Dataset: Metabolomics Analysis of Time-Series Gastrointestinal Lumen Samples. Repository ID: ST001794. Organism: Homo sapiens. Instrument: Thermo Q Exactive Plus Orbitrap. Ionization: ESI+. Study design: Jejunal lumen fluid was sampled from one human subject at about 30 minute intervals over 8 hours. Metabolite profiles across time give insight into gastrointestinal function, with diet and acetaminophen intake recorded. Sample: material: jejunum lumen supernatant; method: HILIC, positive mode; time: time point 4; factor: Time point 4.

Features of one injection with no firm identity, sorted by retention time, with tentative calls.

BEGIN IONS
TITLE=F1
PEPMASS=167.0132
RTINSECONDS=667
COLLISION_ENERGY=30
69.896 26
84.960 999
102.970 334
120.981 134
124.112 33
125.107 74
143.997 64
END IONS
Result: Reads as inorganic or metal-containing ion. Estimated probability 0.80.

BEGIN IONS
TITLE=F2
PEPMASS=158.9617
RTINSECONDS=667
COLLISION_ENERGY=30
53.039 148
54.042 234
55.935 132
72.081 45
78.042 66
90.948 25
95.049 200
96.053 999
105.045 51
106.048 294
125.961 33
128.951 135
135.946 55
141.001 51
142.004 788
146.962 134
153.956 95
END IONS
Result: No confident formula. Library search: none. The spectrum may be mixed.

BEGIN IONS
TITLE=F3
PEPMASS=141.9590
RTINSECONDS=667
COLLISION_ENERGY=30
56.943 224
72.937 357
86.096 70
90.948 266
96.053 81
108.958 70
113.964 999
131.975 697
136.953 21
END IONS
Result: Reads as inorganic or metal-containing ion. Estimated probability 0.80.

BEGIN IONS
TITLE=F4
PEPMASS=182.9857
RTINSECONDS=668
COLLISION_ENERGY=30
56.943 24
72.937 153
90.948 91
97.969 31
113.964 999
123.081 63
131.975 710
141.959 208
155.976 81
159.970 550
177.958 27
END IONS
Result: Reads as inorganic or metal-containing ion. Estimated probability 0.80.

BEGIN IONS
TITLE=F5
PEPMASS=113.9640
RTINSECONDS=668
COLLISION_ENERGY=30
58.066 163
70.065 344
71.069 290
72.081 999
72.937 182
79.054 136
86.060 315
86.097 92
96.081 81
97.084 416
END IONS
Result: No confident formula. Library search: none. The spectrum may be mixed.

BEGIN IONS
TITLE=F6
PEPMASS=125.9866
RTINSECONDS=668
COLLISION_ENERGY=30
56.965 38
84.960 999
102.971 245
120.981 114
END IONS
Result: Probably not a sample metabolite as such: calcium adduct ion, CaC3H4NO2+. Estimated probability 0.65.

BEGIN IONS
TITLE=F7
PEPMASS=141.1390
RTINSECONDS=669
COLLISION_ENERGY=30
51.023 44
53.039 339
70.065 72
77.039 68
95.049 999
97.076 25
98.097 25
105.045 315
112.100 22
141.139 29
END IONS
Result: Fragment formulas: 77.039 C6H5+, 70.065 C4H8N+, 53.039 C4H5+, 51.023 C4H3+. C8H17N2+; most likely C8H16N2 as [M+H]+. No structure assigned. Some main peaks are unassigned, so the spectrum may be mixed. The spectrum may be mixed.

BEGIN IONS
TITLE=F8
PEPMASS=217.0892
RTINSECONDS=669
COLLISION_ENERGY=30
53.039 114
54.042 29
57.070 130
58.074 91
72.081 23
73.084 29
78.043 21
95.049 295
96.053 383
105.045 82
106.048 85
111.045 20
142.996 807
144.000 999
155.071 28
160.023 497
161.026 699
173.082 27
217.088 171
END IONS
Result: Probably not a sample metabolite as such: magnesium adduct ion, MgC4H16N3O4Na+. Estimated probability 0.55.

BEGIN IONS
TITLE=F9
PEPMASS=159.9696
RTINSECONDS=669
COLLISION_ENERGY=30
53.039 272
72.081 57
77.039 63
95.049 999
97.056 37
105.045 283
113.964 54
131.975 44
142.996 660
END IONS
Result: No confident formula. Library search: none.

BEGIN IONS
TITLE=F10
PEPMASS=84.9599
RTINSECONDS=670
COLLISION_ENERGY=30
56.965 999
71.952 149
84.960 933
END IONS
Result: Reads as inorganic or metal-containing ion. This scan alone may not settle the call. Estimated probability 0.78.

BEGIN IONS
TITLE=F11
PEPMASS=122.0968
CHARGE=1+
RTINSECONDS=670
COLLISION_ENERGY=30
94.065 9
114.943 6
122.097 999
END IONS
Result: Precursor loses C2H4 to 94.065. Ion formula C8H12N+; adduct and structure open. This scan alone may not settle the call. Estimated probability 0.97.

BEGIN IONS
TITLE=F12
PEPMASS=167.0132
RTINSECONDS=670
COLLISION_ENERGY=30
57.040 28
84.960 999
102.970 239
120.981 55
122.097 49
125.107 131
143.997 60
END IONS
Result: Reads as inorganic or metal-containing ion. Estimated probability 0.80.

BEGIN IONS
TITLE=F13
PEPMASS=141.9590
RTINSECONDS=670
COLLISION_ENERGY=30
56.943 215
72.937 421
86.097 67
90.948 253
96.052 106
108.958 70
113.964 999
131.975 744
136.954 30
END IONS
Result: Reads as inorganic or metal-containing ion. Estimated probability 0.80.

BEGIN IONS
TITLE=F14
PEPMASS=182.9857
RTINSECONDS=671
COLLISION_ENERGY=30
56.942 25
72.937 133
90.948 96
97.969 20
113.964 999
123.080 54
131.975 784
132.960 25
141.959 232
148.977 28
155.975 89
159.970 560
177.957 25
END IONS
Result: Reads as inorganic or metal-containing ion. Estimated probability 0.80.

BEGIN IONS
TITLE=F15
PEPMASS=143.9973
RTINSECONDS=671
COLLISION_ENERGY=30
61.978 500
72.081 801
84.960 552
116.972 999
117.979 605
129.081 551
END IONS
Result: Reads as inorganic or metal-containing ion. Estimated probability 0.80.

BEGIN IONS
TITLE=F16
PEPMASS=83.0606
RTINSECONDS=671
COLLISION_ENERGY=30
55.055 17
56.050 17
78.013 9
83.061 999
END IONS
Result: Precursor loses HCN to 56.050. Ion formula C4H7N2+; adduct and structure open. This scan alone may not settle the call.
